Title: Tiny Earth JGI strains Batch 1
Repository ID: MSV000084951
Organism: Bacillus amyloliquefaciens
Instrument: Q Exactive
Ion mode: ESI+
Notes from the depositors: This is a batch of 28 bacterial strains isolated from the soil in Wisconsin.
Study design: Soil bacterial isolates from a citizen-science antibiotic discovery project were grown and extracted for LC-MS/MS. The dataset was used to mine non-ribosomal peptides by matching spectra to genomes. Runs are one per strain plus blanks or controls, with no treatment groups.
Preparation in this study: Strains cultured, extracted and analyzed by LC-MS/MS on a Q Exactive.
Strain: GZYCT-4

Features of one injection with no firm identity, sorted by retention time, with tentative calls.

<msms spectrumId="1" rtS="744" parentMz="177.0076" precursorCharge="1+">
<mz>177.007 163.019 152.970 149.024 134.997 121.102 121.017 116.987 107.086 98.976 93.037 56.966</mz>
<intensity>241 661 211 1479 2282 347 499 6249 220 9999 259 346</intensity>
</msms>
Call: Probably not a sample metabolite as such: calcium adduct ion, CaC4H9O5+. Confidence 0.91.

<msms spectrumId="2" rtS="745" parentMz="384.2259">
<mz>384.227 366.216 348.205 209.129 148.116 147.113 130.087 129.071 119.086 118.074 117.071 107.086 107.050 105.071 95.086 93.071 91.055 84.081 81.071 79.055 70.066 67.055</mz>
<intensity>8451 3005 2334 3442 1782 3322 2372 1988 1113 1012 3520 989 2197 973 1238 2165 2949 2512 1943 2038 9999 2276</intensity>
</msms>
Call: Losses from the precursor: H2O to 366.216, 2 H2O to 348.205. Low-mass fragments fit 147.113 C6H15N2O2+, 130.087 C6H12NO2+, 129.071 C10H9+, 119.086 C9H11+, 117.071 C9H9+, 107.086 C8H11+, 107.050 C7H7O+, 105.071 C8H9+, 95.086 C7H11+, 93.071 C7H9+, 91.055 C7H7+, 84.081 C5H10N+, 81.071 C6H9+. Commonly read as 91.055 (benzyl or tropylium), 84.081 (lysine or pipecolate immonium), though other structures fit.

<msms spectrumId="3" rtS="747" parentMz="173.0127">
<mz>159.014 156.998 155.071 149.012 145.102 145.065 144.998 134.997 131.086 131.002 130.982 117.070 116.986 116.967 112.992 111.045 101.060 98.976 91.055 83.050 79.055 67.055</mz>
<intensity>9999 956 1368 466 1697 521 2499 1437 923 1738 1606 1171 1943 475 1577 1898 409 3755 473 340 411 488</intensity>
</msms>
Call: Losses from the precursor: C2H2O to 131.002, C2H4O2 to 112.992. Low-mass fragments fit 111.045 C6H7O2+.
